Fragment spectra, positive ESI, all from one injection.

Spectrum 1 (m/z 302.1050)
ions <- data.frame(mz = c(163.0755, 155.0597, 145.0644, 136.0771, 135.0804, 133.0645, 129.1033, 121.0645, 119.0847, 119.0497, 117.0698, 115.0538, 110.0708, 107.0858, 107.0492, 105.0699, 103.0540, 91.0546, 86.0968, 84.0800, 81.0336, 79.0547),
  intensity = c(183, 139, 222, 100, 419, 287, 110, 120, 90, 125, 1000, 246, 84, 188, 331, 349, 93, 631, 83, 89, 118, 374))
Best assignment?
Ion formula probably C13H20NO5S+. (p = 0.54). Retention time: 2.6 min.
Peak formulas, by exact mass: 79.0547 = C6H7+ | 81.0336 = C5H5O+ | 84.0800 = C5H10N+ | 86.0968 = C5H12N+ | 91.0546 = C7H7+ | 103.0540 = C8H7+ | 105.0699 = C8H9+ | 107.0492 = C7H7O+ | 107.0858 = C8H11+ | 115.0538 = C9H7+ | 117.0698 = C9H9+ | 119.0497 = C8H7O+ | 119.0847 = C9H11+ | 121.0645 = C8H9O+ | 133.0645 = C9H9O+ | 135.0804 = C9H11O+ | 145.0644 = C10H9O+ | 163.0755 = C10H11O2+

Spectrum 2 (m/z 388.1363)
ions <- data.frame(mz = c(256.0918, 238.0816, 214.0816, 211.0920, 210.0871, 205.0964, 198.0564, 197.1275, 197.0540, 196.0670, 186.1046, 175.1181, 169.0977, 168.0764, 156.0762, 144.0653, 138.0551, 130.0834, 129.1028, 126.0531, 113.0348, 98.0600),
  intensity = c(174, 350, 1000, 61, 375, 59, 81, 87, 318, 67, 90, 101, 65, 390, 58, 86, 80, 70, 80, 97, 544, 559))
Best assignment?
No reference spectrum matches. Candidate ion formulas, none certain: C16H18N7O5+, score 0.15. By mass alone: 168.0764 C7H10N3O2+, 156.0762 C6H10N3O2+, 144.0653 C6H10NO3+, 138.0551 C7H8NO2+, 113.0348 C4H5N2O2+, 98.0600 C5H8NO+. Retention time: 0.9 min.

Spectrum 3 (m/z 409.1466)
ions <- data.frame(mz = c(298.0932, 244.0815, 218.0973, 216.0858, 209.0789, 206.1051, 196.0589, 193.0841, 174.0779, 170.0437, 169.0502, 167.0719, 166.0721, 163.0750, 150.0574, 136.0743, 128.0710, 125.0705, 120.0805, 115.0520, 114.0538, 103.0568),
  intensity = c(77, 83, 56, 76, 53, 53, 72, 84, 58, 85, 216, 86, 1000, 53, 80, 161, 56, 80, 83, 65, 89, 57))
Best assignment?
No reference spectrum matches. Candidate ion formulas, none certain: C16H21N6O7+, score 0.11. By mass alone: 169.0502 C9H5N4+, 166.0721 C6H8N5O+, 125.0705 C6H9N2O+, 120.0805 C8H10N+. Retention time: 1.4 min.

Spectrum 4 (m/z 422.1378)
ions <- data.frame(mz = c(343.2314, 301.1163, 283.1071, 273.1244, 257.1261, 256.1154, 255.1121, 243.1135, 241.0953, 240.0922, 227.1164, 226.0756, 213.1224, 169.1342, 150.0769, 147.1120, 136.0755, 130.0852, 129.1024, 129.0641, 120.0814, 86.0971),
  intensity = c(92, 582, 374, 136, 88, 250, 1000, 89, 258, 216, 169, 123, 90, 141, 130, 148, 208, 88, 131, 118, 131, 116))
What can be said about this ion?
C19H24N3O6S+; most likely C19H23N3O6S as [M+H]+. No structure assigned. (p = 0.88). Retention time: 2.9 min.
Peak formulas, by exact mass: 86.0971 = C5H12N+ | 120.0814 = C8H10N+ | 129.1024 = C6H13N2O+ | 130.0852 = C6H12NO2+ | 136.0755 = C8H10NO+ | 147.1120 = C6H15N2O2+ | 213.1224 = C10H17N2O3+ | 226.0756 = C10H14N2O2S+• | 227.1164 = C14H15N2O+ | 240.0922 = C11H16N2O2S+• | 255.1121 = C15H15N2O2+ | 273.1244 = C18H15N3+• | 283.1071 = C16H15N2O3+

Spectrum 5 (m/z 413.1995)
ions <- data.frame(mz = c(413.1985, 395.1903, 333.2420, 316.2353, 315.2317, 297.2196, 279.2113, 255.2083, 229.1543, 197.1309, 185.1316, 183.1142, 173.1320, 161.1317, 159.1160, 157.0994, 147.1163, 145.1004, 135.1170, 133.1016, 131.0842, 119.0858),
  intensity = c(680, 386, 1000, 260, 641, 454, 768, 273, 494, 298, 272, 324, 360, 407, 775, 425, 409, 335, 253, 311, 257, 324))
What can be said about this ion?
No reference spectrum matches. No formula scored well. Precursor loses SO3 to 333.2420. By mass alone: 173.1320 C13H17+, 161.1317 C12H17+, 159.1160 C12H15+, 147.1163 C11H15+, 145.1004 C11H13+, 135.1170 C10H15+, 119.0858 C9H11+. Retention time: 2.6 min.

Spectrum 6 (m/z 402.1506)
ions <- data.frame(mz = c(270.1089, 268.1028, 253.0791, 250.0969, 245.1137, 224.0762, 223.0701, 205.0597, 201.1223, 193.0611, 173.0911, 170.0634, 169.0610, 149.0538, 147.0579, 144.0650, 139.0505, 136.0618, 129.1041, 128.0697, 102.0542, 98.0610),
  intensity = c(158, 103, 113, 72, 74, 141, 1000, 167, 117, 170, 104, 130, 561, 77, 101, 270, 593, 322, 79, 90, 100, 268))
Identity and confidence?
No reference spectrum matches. No formula scored well. Precursor loses C5H8O4 to 270.1089. By mass alone: 173.0911 C7H13N2O3+, 144.0650 C6H10NO3+, 136.0618 C5H6N5+, 102.0542 C4H8NO2+. Retention time: 0.9 min.

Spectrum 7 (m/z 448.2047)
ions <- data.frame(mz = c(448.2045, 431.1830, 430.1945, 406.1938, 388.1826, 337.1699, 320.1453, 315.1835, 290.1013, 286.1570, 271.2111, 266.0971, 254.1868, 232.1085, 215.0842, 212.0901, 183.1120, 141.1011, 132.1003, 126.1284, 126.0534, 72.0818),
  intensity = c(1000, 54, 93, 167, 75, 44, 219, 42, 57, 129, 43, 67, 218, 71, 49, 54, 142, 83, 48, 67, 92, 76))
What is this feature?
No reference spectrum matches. No formula scored well. Precursor loses H2O to 430.1945, C2H2O to 406.1938, C2H4O2 to 388.1826. Retention time: 0.9 min.

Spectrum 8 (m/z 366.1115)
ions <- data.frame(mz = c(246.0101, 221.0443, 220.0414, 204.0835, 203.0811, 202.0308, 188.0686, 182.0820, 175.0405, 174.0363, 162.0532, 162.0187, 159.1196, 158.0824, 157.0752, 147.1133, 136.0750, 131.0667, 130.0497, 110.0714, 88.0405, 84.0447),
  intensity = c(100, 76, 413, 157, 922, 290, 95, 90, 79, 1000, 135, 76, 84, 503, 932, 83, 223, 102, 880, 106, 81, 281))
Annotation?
Ion formula probably C16H20N3O5S+. (p = 0.66). Retention time: 2.3 min.
Candidates for C16H19N3O5S [M+H]+, with the chance of each: CC(=O)NC(CSC(c1c[nH]c2ccccc12)C(N)C(=O)O)C(=O)O (in silico) (17%) | other (83%)
Peak formulas, by exact mass: 84.0447 = C4H6NO+ | 110.0714 = C5H8N3+ | 130.0497 = C5H8NO3+ | 136.0750 = C8H10NO+ | 147.1133 = C6H15N2O2+ | 157.0752 = C10H9N2+ | 174.0363 = C10H8NS+ | 202.0308 = C11H8NOS+ | 203.0811 = C11H11N2O2+ | 220.0414 = C11H10NO2S+

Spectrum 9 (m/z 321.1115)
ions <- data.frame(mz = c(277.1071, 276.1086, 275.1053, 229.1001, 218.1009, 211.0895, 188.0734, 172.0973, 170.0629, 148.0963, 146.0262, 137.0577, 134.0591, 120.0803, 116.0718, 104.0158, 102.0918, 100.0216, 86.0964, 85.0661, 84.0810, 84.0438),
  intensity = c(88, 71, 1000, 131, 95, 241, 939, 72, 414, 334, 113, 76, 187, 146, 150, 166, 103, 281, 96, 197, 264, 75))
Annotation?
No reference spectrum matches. Candidate ion formulas, none certain: C12H21N2O6S+, score 0.78. Top candidate: [M+H]+ of C12H20N2O6S. If C12H21N2O6S+: assigned ions: 275.1053 C11H19N2O4S+, 229.1001 C10H17N2O2S+, 218.1009 C9H16NO5+, 211.0895 C10H15N2OS+, 188.0734 C8H14NO2S+, 172.0973 C8H14NO3+, 170.0629 C8H12NOS+, 148.0963 C6H14NO3+, 146.0262 C5H8NO2S+, 134.0591 C8H8NO+, 120.0803 C8H10N+, 104.0158 C3H6NOS+, 102.0918 C5H12NO+, 100.0216 C4H6NS+, 86.0964 C5H12N+, 84.0810 C5H10N+, 84.0438 C4H6NO+. Precursor loses CH2O2 to 275.1053. Retention time: 0.7 min.

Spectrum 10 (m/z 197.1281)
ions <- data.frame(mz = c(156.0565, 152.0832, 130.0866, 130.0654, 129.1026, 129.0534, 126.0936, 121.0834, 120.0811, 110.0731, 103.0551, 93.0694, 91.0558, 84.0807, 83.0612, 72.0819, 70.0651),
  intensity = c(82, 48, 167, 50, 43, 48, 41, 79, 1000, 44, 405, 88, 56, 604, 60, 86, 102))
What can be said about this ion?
[M+NH4]+ of C10H13NO2; a weak lead is Methyl l-phenylalaninate, COC(=O)C(N)Cc1ccccc1 or something close to it. (p = 0.53). Retention time: 2.9 min.
Candidates for C10H13NO2 [M+NH4]+, with the chance of each: Methyl l-phenylalaninate, COC(=O)C(N)Cc1ccccc1 (21%) | N-(2-hydroxy-2-phenylethyl)acetamide, CC(=O)NCC(O)c1ccccc1 (4%) | other (75%)
Peak formulas, by exact mass: 70.0651 = C4H8N+ | 84.0807 = C5H10N+ | 93.0694 = C7H9+ | 120.0811 = C8H10N+ (loss of C2H7NO2) | 129.1026 = C6H13N2O+ (loss of C4H4O) | 130.0654 = C9H8N+ (loss of CH9NO2) | 130.0866 = C6H12NO2+ (loss of C4H5N)

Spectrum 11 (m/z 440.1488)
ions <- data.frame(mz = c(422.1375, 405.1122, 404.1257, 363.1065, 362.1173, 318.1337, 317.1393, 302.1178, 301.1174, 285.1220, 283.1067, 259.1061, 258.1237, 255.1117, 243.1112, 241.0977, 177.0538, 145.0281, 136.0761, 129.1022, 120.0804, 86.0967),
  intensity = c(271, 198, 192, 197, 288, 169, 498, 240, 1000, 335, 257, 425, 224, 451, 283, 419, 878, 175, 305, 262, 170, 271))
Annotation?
C19H26N3O7S+; most likely C19H25N3O7S as [M+H]+. No structure assigned. A better scan would help confirm this. (p = 0.75). Retention time: 3.0 min.
Peak formulas, by exact mass: 86.0967 = C5H12N+ | 120.0804 = C8H10N+ | 129.1022 = C6H13N2O+ | 136.0761 = C8H10NO+ | 145.0281 = C9H5O2+ | 177.0538 = C10H9O3+ | 255.1117 = C15H15N2O2+ | 258.1237 = C14H16N3O2+ | 283.1067 = C16H15N2O3+ | 285.1220 = C16H17N2O3+ | 301.1174 = C16H17N2O4+ | 302.1178 = C14H22O5S+• | 317.1393 = C13H23N3O4S+• | 318.1337 = C17H20NO5+ | 363.1065 = C16H17N3O7+• | 404.1257 = C19H22N3O5S+ (loss of 2 H2O) | 422.1375 = C19H24N3O6S+ (loss of H2O)

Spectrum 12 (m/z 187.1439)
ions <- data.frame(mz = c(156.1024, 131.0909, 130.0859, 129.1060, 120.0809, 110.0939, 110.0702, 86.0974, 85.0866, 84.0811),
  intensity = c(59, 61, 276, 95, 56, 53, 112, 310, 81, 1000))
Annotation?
Ion formula probably C9H19N2O2+. This spectrum alone may not be enough to confirm it. (p = 0.83). Retention time: 2.8 min.
Peak formulas, by exact mass: 84.0811 = C5H10N+ | 120.0809 = C8H10N+ (loss of CH9NO2) | 130.0859 = C6H12NO2+ (loss of C3H7N) | 156.1024 = C8H14NO2+ (loss of CH5N)

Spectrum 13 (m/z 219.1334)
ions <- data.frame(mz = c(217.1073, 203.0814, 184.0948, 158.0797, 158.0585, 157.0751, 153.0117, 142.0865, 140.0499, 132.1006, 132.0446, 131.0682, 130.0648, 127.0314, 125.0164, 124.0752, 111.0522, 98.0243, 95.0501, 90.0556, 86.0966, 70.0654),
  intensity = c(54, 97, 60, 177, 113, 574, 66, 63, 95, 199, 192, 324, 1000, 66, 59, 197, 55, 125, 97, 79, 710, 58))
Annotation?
C9H19N2O4+; most likely C9H18N2O4 as [M+H]+. No structure assigned. Class: Carboxylic acids and derivatives. (p = 0.77). Retention time: 0.8 min.
Peak formulas, by exact mass: 70.0654 = C4H8N+ | 86.0966 = C5H12N+ | 90.0556 = C3H8NO2+ | 98.0243 = C4H4NO2+ | 124.0752 = C7H10NO+ (loss of C2H9NO3) | 130.0648 = C9H8N+ (loss of H11NO4) | 132.1006 = C6H14NO2+ (loss of C3H5NO2) | 142.0865 = C7H12NO2+ (loss of C2H7NO2)

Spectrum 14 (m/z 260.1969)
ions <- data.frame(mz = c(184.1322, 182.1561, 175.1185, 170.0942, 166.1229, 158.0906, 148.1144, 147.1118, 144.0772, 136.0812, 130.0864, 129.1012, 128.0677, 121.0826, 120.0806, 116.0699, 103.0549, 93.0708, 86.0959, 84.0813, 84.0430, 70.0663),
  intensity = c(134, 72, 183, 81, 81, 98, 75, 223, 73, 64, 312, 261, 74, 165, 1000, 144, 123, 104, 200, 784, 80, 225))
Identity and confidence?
Ion formula probably C12H26N3O3+. Class: Carboxylic acids and derivatives. (p = 0.54). Retention time: 2.8 min.
Peak formulas, by exact mass: 84.0813 = C5H10N+ | 86.0959 = C5H12N+ | 103.0549 = C8H7+ | 116.0699 = C5H10NO2+ | 120.0806 = C8H10N+ | 129.1012 = C6H13N2O+ | 130.0864 = C6H12NO2+ | 144.0772 = C5H10N3O2+ | 147.1118 = C6H15N2O2+ | 166.1229 = C10H16NO+ (loss of C2H10N2O2) | 184.1322 = C10H18NO2+ (loss of C2H8N2O)

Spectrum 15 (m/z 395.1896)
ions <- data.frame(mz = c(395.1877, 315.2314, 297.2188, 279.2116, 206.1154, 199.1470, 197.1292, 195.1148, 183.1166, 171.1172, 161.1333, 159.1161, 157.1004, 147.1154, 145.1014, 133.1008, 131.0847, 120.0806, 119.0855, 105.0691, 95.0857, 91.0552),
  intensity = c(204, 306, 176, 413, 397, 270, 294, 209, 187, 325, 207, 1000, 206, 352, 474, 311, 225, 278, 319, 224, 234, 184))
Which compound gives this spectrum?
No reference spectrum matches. No formula scored well. Precursor loses SO3 to 315.2314. By mass alone: 159.1161 C12H15+, 157.1004 C12H13+, 145.1014 C11H13+, 133.1008 C10H13+, 131.0847 C10H11+, 120.0806 C8H10N+, 119.0855 C9H11+, 105.0691 C8H9+, 95.0857 C7H11+. Retention time: 2.6 min.

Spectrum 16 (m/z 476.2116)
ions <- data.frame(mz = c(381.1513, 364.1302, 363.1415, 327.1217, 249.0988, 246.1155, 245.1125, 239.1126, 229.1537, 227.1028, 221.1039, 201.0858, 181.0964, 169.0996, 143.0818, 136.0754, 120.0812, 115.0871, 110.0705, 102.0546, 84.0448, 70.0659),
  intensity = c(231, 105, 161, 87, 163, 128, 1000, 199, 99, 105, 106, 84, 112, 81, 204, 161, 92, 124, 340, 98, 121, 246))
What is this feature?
Ion formula probably C20H31N5NaO7+. This spectrum alone may not be enough to confirm it. (p = 0.78). Retention time: 2.6 min.
Peak formulas, by exact mass: 70.0659 = C4H8N+ | 84.0448 = C4H6NO+ | 102.0546 = C4H8NO2+ | 110.0705 = C5H8N3+ | 115.0871 = C5H11N2O+ | 120.0812 = C8H10N+ | 136.0754 = C8H10NO+ | 181.0964 = C9H13N2O2+ | 201.0858 = C8H13N2O4+ | 221.1039 = C13H14N2Na+ | 229.1537 = C11H21N2O3+ | 245.1125 = C10H17N2O5+ | 249.0988 = C14H14N2NaO+

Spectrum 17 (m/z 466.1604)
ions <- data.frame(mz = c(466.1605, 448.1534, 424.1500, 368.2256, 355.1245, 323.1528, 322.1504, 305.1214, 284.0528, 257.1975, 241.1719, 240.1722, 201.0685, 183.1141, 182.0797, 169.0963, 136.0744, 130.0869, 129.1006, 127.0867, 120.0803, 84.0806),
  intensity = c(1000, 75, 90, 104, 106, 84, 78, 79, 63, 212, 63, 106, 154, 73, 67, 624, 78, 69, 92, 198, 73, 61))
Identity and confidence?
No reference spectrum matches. No formula scored well. Precursor loses C2H2O to 424.1500. By mass alone: 127.0867 C6H11N2O+, 120.0803 C8H10N+, 84.0806 C5H10N+. Retention time: 2.4 min.

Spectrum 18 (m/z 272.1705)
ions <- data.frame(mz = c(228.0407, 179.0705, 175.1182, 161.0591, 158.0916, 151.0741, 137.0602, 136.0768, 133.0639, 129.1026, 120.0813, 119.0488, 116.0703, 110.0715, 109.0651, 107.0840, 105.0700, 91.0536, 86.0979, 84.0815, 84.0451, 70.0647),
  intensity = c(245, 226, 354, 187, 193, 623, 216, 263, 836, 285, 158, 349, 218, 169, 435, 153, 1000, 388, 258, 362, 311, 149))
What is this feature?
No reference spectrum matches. No formula scored well. By mass alone: 158.0916 C6H12N3O2+, 70.0647 C4H8N+. Retention time: 2.8 min.

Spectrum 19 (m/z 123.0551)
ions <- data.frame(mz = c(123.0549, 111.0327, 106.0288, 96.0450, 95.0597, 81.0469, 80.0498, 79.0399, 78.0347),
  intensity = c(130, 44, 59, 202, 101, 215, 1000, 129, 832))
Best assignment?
Ion formula probably C6H7N2O+. Another ion of the same compound would help confirm this. (p = 0.77). Retention time: 0.4 min.
Peak formulas, by exact mass: 80.0498 = C5H6N+ (loss of HNCO) | 95.0597 = C5H7N2+ (loss of CO) | 96.0450 = C5H6NO+ (loss of HCN) | 106.0288 = C6H4NO+ (loss of NH3) | 123.0549 = C6H7N2O+ (precursor)

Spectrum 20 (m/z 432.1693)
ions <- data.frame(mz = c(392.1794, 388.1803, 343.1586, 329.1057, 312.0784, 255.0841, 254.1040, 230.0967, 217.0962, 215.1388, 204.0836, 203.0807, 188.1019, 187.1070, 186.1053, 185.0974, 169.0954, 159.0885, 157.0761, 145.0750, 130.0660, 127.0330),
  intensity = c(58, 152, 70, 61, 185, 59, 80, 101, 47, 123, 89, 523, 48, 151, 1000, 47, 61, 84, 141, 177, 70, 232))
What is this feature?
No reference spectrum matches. Candidate ion formulas, none certain: C20H26N5O4S+, score 0.29. By mass alone: 157.0761 C10H9N2+. Retention time: 0.8 min.

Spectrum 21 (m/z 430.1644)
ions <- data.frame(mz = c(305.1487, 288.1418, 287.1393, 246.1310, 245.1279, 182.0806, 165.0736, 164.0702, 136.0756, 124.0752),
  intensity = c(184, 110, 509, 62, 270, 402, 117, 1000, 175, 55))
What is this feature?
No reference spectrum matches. Candidate ion formulas, none certain: C18H28N3O7S+, score 0.22. By mass alone: 136.0756 C8H10NO+, 124.0752 C7H10NO+. Retention time: 2.8 min.

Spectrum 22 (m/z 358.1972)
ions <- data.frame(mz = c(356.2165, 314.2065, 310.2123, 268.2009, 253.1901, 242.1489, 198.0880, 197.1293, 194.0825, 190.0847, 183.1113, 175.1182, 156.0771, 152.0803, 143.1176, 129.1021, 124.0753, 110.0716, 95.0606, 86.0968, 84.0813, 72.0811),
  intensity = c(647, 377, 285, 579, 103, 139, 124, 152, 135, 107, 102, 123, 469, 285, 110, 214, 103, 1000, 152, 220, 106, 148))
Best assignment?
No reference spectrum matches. No formula scored well. Precursor loses CO2 to 314.2065. By mass alone: 143.1176 C7H15N2O+, 129.1021 C6H13N2O+, 124.0753 C7H10NO+, 95.0606 C5H7N2+, 86.0968 C5H12N+, 72.0811 C4H10N+. Retention time: 2.9 min.

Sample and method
Organism or sample type: Mus musculus
Mass spectrometer: maXis
Preparation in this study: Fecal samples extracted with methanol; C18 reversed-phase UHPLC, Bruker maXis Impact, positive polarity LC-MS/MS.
Study design: Fecal metabolomics of mice to study how APE1 protects the digestive tract from DNA damage initiated by bacterial infection. Mouse groups (wild type, heterozygous, and other genotypes) were sampled at several weeks.
Run details: material: feces; method: C18 RP-UHPLC, positive mode, maXis Impact; extract: methanol
Study: SEED Mouse Fecal
MassIVE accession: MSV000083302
